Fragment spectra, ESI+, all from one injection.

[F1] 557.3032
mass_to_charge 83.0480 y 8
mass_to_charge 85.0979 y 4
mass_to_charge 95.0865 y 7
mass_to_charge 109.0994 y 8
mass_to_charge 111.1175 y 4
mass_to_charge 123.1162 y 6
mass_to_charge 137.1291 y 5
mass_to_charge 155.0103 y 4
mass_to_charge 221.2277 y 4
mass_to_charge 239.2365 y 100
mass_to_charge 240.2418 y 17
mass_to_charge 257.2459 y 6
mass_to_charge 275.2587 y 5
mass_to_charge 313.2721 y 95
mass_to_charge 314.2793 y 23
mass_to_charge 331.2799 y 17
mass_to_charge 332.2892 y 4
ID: A weak lead: SQMG 16:0, C25H48O11S, [M+H]+. Estimated probability 0.65. RT 1120 s.
Fragment ions: 83.0480: C5H7O+ | 95.0865: C7H11+ | 109.0994: C8H13+ | 111.1175: C8H15+ | 123.1162: C9H15+ | 221.2277: C16H29+ | 239.2365: C16H31O+ | 257.2459: C16H33O2+ | 275.2587: C16H35O3+ | 313.2721: C19H37O3+

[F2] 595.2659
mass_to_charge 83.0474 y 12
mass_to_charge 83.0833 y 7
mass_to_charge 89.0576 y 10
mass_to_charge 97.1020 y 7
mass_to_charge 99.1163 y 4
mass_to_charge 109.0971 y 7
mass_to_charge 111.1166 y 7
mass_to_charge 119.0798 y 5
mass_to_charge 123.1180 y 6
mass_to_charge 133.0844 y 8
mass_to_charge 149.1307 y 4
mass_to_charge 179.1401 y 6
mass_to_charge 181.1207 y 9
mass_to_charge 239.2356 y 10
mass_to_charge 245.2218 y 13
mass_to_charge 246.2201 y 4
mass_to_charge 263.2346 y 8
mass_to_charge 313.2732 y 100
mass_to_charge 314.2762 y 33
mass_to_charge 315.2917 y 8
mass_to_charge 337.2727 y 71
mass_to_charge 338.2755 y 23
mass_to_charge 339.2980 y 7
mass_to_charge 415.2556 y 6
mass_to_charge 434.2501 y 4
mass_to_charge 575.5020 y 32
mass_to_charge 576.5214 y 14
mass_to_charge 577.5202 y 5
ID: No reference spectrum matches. No formula scored well. Low-mass fragments fit 123.1180 C9H15+, 111.1166 C8H15+, 97.1020 C7H13+. RT 1136 s.

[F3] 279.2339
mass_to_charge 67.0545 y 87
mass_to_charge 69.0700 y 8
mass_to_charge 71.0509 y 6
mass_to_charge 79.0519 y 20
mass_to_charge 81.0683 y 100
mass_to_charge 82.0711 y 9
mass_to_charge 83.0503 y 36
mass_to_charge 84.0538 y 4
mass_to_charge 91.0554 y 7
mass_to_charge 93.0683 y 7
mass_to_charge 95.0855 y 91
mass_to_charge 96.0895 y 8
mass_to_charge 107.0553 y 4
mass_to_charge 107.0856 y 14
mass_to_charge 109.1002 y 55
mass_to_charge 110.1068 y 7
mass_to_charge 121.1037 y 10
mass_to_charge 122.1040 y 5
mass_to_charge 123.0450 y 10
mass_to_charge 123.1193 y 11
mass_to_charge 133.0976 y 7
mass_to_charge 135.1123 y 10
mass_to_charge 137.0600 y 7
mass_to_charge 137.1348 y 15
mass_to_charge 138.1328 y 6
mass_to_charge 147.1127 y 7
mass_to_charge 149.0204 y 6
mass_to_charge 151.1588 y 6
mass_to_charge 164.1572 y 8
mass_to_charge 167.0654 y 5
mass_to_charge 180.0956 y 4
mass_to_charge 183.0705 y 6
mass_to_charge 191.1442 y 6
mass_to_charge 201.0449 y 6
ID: Composition C18H31O2+; not identified further. A better scan would help confirm this. Estimated probability 0.97. RT 1138 s.
Fragment ions: 67.0545: C5H7+ | 69.0700: C5H9+ | 81.0683: C6H9+ | 83.0503: C5H7O+ | 91.0554: C7H7+ | 93.0683: C7H9+ | 95.0855: C7H11+ | 107.0856: C8H11+ | 109.1002: C8H13+ | 123.0450: C7H7O2+ | 137.0600: C8H9O2+ | 191.1442: C13H19O+ (C5H12O lost)

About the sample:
The study covers: Myoporeae, Eremophila, Bontia daphnoides, Myoporum
Mass spectrometer: micrOTOF-Q II
Study design: Leaf extracts of 291 species and subspecies of the plant tribe Myoporeae, mainly Eremophila, were profiled by untargeted LC-MS/MS to build a molecular network of chemical diversity. Samples are grouped by phylogenetic clade, leaf traits, pollination, distribution and traditional use. Pooled QC samples are included.
Material: leaf extract
Title: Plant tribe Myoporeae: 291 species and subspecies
